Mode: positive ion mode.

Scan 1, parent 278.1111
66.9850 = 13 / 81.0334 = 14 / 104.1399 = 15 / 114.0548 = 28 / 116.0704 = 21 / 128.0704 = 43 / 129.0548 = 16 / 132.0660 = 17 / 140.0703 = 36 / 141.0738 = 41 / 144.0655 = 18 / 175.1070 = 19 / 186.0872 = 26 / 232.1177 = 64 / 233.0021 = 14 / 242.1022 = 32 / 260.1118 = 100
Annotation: By mass alone: 144.0655 C6H10NO3+, 140.0703 C7H10NO2+, 132.0660 C5H10NO3+, 129.0548 C6H9O3+, 128.0704 C6H10NO2+, 116.0704 C5H10NO2+, 114.0548 C5H8NO2+, 81.0334 C5H5O+. RT = 119 s

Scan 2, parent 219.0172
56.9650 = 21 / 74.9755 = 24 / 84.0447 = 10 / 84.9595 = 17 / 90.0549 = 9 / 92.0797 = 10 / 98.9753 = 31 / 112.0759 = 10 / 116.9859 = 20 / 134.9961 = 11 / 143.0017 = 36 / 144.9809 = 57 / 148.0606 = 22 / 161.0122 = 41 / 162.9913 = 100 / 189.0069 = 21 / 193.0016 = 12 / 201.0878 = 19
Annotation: Reads as calcium adduct ion (CaC6H11O6+). Confidence 0.56. RT = 121 s

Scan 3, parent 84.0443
55.0546 = 3 / 56.0498 = 33 C3H6N+ loss of CO / 56.9651 = 1 / 57.0701 = 6 / 67.0546 = 2 / 69.0573 = 3 / 81.0025 = 1 / 82.0651 = 6 / 84.0444 = 100 C4H6NO+ (precursor)
Annotation: Ion C4H6NO+, likely [M+H]+ of C4H5NO; structure open. A better scan would help confirm this. Confidence 0.84. RT = 124 s.
Candidates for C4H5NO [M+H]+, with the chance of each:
- 3-methylideneazetidin-2-one, C=C1CNC1=O: 7%
- allyl isocyanate, C=CCN=C=O: 4%
- 3-ethenylaziridin-2-one, C=CC1NC1=O: 3%
- not listed: 86%

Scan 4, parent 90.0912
55.0545 = 14 C4H7+ loss of H2O + NH3 / 56.0500 = 5 C3H6N+ loss of CH6O / 70.0654 = 5 / 71.9293 = 28 / 71.9326 = 4 / 72.0808 = 100 C4H10N+ loss of H2O / 72.9371 = 31 / 73.0648 = 4 C4H9O+ loss of NH3 / 90.0913 = 52 C4H12NO+ (precursor)
Annotation: Ion C4H12NO+, likely [M+H]+ of C4H11NO; structure open. A better scan would help confirm this. Confidence 0.86. RT = 124 s.
Candidates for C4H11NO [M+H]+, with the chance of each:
- 4-Amino-1-butanol, NCCCCO: 22%
- 2-Amino-2-methylpropan-1-ol, CC(C)(N)CO: 3%
- not listed: 75%

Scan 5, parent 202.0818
114.0661 = 100 C4H8N3O+ loss of C3H4O3 / 184.0966 = 3 / 202.0821 = 17 C7H12N3O4+ (precursor)
Annotation: Ion C7H12N3O4+, likely [M+H]+ of C7H11N3O4; structure open. Confidence 0.82. RT = 126 s

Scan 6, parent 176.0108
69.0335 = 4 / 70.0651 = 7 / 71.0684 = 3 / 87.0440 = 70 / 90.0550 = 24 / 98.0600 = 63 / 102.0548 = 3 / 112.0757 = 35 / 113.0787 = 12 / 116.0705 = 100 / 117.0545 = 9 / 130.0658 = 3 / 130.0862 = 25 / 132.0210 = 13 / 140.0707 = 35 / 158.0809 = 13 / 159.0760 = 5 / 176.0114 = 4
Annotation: Losses from the precursor: CO2 to 132.0210. By mass alone: 87.0440 C4H7O2+. RT = 128 s

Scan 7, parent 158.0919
68.0496 = 7 C4H6N+ loss of C2H6N2O2 / 84.0808 = 7 C5H10N+ loss of CH2N2O2 / 94.0652 = 3 / 98.0602 = 4 / 111.9683 = 6 / 112.0756 = 90 / 114.0662 = 100 C4H8N3O+ loss of C2H4O / 125.0024 = 3 / 140.0709 = 6
Annotation: Best ion formula, uncertain: C6H12N3O2+. Confidence 0.57. RT = 131 s

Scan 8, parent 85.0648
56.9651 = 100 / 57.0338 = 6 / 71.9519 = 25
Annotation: Ion C5H9O+, likely [M+H]+ of C5H8O; structure open. Some main peaks are unassigned, so the spectrum may be mixed. RT = 131 s

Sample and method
Organism: Homo sapiens
Preparation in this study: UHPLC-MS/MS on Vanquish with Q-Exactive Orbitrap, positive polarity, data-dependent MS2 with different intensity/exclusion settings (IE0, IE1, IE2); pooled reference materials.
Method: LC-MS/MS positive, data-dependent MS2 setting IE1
Treatment: omnivore diet
Extract: lyophilized
Material: stool
Study: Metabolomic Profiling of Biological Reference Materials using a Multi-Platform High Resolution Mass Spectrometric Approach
Keywords: Metabolomics, Biofluid
